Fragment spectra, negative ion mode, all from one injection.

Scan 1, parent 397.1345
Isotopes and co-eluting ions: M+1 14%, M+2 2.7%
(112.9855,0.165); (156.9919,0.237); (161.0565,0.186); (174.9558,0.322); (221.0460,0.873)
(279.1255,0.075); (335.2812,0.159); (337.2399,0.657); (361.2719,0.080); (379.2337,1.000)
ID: Composition C15H25O12-; not identified further. This scan alone may not settle the call. Some main peaks are unassigned, so the spectrum may be mixed. Observed at 26.3 min. CE 35.

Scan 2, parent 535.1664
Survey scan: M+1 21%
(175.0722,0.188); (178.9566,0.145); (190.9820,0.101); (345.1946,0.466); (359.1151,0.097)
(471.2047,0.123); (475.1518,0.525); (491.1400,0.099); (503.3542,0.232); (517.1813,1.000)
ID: Ion formula probably C22H31O15-. This ion alone may not settle the call. Some main peaks are unassigned, so the spectrum may be mixed. Observed at 26.8 min. CE 35.

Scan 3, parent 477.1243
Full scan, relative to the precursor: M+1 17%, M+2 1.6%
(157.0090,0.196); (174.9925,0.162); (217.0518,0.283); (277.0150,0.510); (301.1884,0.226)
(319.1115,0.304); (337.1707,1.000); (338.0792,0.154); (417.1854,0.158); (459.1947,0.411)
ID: Ion formula probably C19H25O14-. This scan alone may not settle the call. Some main peaks are unassigned, so the spectrum may be mixed. Observed at 26.2 min. CE 35.

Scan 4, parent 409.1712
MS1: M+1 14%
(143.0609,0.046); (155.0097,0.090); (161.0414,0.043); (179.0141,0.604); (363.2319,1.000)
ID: Ion formula probably C17H29O11-. This scan alone may not settle the call. Some main peaks are unassigned, so the spectrum may be mixed. Observed at 26.9 min. CE 35.

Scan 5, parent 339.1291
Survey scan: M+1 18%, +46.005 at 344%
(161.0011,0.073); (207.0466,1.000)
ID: Ion formula probably C13H23O10-. This scan alone may not settle the call. Some main peaks are unassigned, so the spectrum may be mixed. Observed at 25.8 min. CE 35.

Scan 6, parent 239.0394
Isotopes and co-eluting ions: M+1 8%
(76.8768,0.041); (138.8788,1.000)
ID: Reads as inorganic or metal-containing ion. Observed at 26.4 min. CE 35.

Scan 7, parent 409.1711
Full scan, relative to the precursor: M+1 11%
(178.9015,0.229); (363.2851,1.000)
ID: Composition C17H29O11-; not identified further. This scan alone may not settle the call. Some main peaks are unassigned, so the spectrum may be mixed. Observed at 26.2 min. CE 35.

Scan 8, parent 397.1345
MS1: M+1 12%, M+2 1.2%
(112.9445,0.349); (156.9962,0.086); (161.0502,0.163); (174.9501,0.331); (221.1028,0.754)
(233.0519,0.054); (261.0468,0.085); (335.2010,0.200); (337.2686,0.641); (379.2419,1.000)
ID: Composition C15H25O12-; not identified further. This scan alone may not settle the call. Some main peaks are unassigned, so the spectrum may be mixed. Observed at 25.7 min. CE 35.

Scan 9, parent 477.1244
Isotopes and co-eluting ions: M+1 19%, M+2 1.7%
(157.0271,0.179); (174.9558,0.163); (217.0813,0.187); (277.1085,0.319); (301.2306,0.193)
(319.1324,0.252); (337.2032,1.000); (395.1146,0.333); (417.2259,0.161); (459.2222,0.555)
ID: Ion formula probably C19H25O14-. This scan alone may not settle the call. Some main peaks are unassigned, so the spectrum may be mixed. Observed at 26.2 min. CE 35.

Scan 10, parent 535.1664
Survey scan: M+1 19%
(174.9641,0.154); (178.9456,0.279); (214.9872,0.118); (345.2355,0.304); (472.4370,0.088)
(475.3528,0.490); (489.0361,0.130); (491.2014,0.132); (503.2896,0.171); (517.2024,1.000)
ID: Ion formula probably C22H31O15-. This ion alone may not settle the call. Some main peaks are unassigned, so the spectrum may be mixed. Observed at 26.8 min. CE 35.

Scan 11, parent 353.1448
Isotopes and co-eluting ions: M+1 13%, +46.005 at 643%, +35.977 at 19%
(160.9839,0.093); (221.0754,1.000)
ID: Composition C14H25O10-; not identified further. This scan alone may not settle the call. Some main peaks are unassigned, so the spectrum may be mixed. Observed at 27.5 min. CE 35.

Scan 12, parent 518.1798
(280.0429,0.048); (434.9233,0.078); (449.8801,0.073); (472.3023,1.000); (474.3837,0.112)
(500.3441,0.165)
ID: Ion formula probably C19H33O16-. What was isolated is the M+1 isotope of that ion. The spectrum may be mixed. Observed at 26.8 min. CE 35.

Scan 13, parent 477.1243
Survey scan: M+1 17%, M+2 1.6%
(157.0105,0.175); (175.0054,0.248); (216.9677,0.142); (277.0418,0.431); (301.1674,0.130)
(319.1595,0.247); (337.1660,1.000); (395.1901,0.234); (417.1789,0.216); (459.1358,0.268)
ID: Ion formula probably C19H25O14-. This scan alone may not settle the call. Observed at 26.2 min. CE 35.

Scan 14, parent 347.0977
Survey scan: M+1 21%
(301.0942,1.000) [C13H17O8- loss of CH2O2]
ID: Ion formula probably C14H19O10-. Observed at 26.5 min. CE 35.

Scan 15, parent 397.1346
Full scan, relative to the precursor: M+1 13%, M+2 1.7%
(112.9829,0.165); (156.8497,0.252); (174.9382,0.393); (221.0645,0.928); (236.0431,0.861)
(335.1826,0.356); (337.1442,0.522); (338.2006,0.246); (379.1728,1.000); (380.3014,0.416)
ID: Composition C15H25O12-; not identified further. This scan alone may not settle the call. Some main peaks are unassigned, so the spectrum may be mixed. Observed at 26.1 min. CE 35.

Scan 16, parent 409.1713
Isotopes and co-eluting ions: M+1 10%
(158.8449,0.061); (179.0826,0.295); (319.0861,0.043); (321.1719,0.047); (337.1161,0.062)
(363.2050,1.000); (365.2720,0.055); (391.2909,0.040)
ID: Ion formula probably C17H29O11-. This scan alone may not settle the call. Some main peaks are unassigned, so the spectrum may be mixed. Observed at 25.6 min. CE 35.

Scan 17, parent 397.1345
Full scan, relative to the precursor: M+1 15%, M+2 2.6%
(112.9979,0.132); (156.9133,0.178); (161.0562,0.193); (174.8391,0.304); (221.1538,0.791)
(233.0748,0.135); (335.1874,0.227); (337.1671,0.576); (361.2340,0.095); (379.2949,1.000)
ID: Composition C15H25O12-; not identified further. This scan alone may not settle the call. Some main peaks are unassigned, so the spectrum may be mixed. Observed at 25.8 min. CE 35.

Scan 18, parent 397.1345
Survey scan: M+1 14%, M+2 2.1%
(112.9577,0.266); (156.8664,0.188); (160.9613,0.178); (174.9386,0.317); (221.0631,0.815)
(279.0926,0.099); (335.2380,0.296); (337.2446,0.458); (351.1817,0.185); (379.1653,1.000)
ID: Composition C15H25O12-; not identified further. This scan alone may not settle the call. Some main peaks are unassigned, so the spectrum may be mixed. Observed at 26.4 min. CE 35.

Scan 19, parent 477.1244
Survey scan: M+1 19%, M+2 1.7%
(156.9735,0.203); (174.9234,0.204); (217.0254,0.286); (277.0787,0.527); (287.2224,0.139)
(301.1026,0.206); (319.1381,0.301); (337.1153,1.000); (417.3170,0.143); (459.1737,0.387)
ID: Ion formula probably C19H25O14-. This scan alone may not settle the call. Observed at 26.2 min. CE 35.

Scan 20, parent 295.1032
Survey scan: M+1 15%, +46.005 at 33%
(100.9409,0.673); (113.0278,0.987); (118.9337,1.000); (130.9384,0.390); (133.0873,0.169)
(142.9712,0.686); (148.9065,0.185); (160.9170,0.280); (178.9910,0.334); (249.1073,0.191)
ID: Composition C11H19O9-; not identified further. This scan alone may not settle the call. Some main peaks are unassigned, so the spectrum may be mixed. Observed at 26.0 min. CE 35.

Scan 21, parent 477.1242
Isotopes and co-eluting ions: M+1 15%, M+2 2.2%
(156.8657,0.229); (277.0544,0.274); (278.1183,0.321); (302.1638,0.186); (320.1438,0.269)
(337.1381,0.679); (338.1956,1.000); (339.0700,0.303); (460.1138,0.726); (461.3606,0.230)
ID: Ion formula probably C19H25O14-. This scan alone may not settle the call. Some main peaks are unassigned, so the spectrum may be mixed. Observed at 26.3 min. CE 35.

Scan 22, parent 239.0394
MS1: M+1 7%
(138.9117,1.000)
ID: Reads as inorganic or metal-containing ion. Observed at 27.0 min. CE 35.

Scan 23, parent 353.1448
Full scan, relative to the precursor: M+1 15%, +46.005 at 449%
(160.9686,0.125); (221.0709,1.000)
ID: Composition C14H25O10-; not identified further. This scan alone may not settle the call. Some main peaks are unassigned, so the spectrum may be mixed. Observed at 27.5 min. CE 35.

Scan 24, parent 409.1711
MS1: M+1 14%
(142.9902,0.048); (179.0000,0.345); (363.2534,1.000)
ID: Composition C17H29O11-; not identified further. This scan alone may not settle the call. Some main peaks are unassigned, so the spectrum may be mixed. Observed at 26.2 min. CE 35.

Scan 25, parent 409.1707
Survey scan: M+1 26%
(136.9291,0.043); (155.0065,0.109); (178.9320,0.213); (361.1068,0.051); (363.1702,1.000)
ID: Ion formula probably C17H29O11-. This scan alone may not settle the call. Observed at 26.8 min. CE 35.

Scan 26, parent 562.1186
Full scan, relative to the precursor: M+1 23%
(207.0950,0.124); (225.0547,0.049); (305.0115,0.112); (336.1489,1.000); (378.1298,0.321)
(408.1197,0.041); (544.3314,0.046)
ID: Ranked ion formulas (unconfirmed): C17H30N3O14P2- (90% of fragment height). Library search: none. Observed at 25.7 min. CE 35.

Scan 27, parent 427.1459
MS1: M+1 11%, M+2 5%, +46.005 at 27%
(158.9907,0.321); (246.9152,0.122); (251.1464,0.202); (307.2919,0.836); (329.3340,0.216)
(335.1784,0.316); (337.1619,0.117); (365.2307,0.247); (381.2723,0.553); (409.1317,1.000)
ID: Ion formula probably C16H27O13-. This scan alone may not settle the call. Some main peaks are unassigned, so the spectrum may be mixed. Observed at 25.5 min. CE 35.

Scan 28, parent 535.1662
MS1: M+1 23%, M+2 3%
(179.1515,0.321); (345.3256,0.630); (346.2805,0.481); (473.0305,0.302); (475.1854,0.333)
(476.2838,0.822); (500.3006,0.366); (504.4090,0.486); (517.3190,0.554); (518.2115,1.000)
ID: Ion formula probably C22H31O15-. This ion alone may not settle the call. Some main peaks are unassigned, so the spectrum may be mixed. Observed at 26.9 min. CE 35.

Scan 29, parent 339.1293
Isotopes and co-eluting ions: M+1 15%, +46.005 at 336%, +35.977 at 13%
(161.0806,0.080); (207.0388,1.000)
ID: Ion formula probably C13H23O10-. This scan alone may not settle the call. Some main peaks are unassigned, so the spectrum may be mixed. Observed at 25.9 min. CE 35.

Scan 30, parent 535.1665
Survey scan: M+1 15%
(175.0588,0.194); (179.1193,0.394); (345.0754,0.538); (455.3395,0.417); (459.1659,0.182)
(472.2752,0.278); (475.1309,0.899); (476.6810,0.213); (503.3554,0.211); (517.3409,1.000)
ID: Ion formula probably C22H31O15-. This ion alone may not settle the call. Some main peaks are unassigned, so the spectrum may be mixed. Observed at 26.7 min. CE 35.

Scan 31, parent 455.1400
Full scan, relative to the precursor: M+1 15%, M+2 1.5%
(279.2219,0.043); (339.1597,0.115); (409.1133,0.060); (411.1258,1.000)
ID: Ranked ion formulas (unconfirmed): C20H28N2O6PS- (76% of fragment height). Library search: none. Observed at 27.1 min. CE 35.

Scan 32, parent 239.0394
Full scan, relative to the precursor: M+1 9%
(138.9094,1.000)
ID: Reads as inorganic or metal-containing ion. Observed at 27.1 min. CE 35.

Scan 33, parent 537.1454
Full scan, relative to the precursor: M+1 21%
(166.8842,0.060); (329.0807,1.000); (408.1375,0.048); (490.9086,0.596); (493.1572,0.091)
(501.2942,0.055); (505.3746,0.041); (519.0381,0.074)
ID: Ion formula probably C21H29O16-. Some main peaks are unassigned, so the spectrum may be mixed. Observed at 26.0 min. CE 35.

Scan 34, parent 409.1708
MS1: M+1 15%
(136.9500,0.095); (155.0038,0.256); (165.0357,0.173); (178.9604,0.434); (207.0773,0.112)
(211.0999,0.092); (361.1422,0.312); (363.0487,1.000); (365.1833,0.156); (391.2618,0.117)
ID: Composition C17H29O11-; not identified further. This scan alone may not settle the call. Some main peaks are unassigned, so the spectrum may be mixed. Observed at 27.4 min. CE 35.

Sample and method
Listed for the study as a whole: Petroselinum crispum, blank sample
Acquired on: LTQ-FT (Thermo Fisher Scientific)
This injection: organism: Petroselinum crispum; treatment: cultivation shelf grown, 34S labeled; tissue: root; cultivar: Paramount
Dataset: LC-MS analysis of parsley
